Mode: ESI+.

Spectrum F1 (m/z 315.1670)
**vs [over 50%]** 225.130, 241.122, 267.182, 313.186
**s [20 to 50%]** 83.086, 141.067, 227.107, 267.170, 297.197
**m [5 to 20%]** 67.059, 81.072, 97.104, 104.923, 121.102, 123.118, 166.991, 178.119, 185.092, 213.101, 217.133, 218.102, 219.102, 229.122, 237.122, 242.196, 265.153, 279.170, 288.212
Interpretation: Best ion formula, uncertain: C13H23N4O5+. The call may need more than this one scan. Retention 10.5 min.

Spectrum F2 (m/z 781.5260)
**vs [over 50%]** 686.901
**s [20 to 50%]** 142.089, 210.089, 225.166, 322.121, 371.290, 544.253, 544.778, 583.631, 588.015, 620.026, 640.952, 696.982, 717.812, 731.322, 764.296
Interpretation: Best ion formula, uncertain: C38H78NaO14+. This ion alone may not settle the call. Retention 10.6 min.

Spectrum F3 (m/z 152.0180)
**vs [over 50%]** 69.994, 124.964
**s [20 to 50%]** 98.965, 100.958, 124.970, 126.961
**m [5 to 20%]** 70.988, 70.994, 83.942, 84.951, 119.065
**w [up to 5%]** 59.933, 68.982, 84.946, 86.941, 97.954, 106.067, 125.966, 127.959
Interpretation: Likely inorganic or metal-containing ion. Confidence 0.80. Retention 11.3 min.

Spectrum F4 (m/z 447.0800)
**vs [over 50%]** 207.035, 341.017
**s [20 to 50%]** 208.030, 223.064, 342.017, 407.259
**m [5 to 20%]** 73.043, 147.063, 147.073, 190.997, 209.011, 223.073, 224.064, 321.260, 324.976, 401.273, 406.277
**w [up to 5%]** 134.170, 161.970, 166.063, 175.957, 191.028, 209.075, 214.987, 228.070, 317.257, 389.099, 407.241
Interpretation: Likely siloxane background ion. Confidence 0.95. Retention 12.1 min.

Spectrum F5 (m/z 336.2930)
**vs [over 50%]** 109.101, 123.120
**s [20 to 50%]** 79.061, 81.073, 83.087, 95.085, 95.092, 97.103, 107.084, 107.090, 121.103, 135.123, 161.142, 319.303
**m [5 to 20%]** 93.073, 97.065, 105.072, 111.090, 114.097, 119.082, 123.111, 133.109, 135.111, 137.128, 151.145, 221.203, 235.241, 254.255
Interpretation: Best ion formula, uncertain: C21H38NO2+. Retention 12.1 min.

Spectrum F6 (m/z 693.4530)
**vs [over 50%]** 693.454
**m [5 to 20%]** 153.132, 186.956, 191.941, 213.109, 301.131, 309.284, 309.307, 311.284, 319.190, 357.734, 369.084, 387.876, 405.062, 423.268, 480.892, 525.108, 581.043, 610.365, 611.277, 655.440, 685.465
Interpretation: Best ion formula, uncertain: C37H66NaO10+. This ion alone may not settle the call. Retention 12.3 min.

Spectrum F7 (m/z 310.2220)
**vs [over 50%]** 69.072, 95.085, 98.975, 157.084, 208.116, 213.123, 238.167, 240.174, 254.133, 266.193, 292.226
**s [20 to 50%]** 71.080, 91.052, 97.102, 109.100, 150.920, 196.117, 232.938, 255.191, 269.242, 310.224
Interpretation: Best ion formula, uncertain: C14H32NO6+. The call may need more than this one scan. Retention 12.5 min.

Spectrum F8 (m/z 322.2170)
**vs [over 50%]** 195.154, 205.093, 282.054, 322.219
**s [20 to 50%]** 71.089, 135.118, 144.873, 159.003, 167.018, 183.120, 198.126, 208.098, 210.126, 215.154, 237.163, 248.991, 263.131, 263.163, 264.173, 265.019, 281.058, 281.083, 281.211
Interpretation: Likely siloxane background ion. A better scan would help confirm this. Confidence 0.93. Retention 12.7 min.

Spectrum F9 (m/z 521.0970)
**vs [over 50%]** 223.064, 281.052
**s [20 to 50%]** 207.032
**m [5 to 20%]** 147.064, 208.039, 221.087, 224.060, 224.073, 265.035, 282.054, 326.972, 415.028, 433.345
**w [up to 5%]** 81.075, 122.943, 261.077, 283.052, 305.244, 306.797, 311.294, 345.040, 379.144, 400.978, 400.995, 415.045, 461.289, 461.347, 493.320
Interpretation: Likely siloxane background ion. Confidence 0.95. Retention 13.1 min.

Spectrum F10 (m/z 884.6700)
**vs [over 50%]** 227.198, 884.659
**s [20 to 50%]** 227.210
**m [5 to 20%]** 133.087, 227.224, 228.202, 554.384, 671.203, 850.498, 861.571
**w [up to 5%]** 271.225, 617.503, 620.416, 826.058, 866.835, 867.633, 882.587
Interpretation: Likely CCCCCCCCCCCC(=O)OCCOCCOCCOCCOCCOCCOCCOCCOCCOCCOCCOC(=O)CCCCCCCCCCC or a close isomer (C46H90O14, [M+NH4]+). A better scan would help confirm this. Confidence 0.72. Retention 13.4 min.
Ranked candidates for C46H90O14 [M+NH4]+: CCCCCCCCCCCC(=O)OCCOCCOCCOCCOCCOCCOCCOCCOCCOCCOCCOC(=O)CCCCCCCCCCC: 0.72; other: 0.28
Annotated peaks: m/z 133.087 C6H13O3+; m/z 227.198 C14H27O2+; m/z 271.225 C16H31O3+; m/z 617.503 C35H69O8+; m/z 867.633 C46H91O14+ (loss of NH3); m/z 884.659 C46H94NO14+ precursor

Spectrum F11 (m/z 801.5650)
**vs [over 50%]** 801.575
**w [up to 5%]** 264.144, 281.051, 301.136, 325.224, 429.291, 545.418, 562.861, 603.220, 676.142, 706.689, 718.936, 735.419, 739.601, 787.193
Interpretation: Best ion formula, uncertain: C42H82NaO12+. This ion alone may not settle the call. Retention 13.5 min.

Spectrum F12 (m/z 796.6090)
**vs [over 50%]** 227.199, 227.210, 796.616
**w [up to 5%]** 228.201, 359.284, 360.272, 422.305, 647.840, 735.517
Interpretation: Likely CCCCCCCCCCCC(=O)OCCOCCOCCOCCOCCOCCOCCOCCOCCOC(=O)CCCCCCCCCCC or a close isomer (C42H82O12, [M+NH4]+). A better scan would help confirm this. Confidence 0.71. Retention 13.5 min.
Ranked candidates for C42H82O12 [M+NH4]+: CCCCCCCCCCCC(=O)OCCOCCOCCOCCOCCOCCOCCOCCOCCOC(=O)CCCCCCCCCCC: 0.71; other: 0.29
Annotated peaks: m/z 227.199 C14H27O2+; m/z 796.616 C42H86NO12+ precursor

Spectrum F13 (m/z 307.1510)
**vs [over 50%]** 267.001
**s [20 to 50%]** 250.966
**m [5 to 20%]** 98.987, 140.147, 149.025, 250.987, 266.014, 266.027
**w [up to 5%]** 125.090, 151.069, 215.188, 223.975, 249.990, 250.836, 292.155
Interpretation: Likely siloxane background ion. Confidence 0.95. Retention 13.7 min.

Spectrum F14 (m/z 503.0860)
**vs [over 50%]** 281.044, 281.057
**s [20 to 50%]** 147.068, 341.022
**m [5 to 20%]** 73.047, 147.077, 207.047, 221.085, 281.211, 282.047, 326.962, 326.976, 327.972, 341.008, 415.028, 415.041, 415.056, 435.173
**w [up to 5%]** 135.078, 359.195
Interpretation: Likely siloxane background ion. Confidence 0.95. Retention 14.6 min.

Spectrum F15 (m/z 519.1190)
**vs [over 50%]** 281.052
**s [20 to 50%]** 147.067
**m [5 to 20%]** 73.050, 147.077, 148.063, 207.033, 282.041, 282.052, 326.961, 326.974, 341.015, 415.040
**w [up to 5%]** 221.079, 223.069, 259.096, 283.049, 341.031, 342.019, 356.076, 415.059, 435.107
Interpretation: Likely siloxane background ion. Confidence 0.95. Retention 14.6 min.

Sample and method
Source given for the study: cover crops
Preparation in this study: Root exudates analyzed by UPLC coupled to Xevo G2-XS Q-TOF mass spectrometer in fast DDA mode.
Study design: Root exudates of about 19 cover crop species were profiled by untapped LC-MS/MS in data-dependent acquisition mode. Each species has about three replicates, alongside pooled QC and blank samples. The design supports comparing exudate profiles between species.
Material: root exudate
Study: CoverCrop RootExudates LCMS/MS DDA
Repository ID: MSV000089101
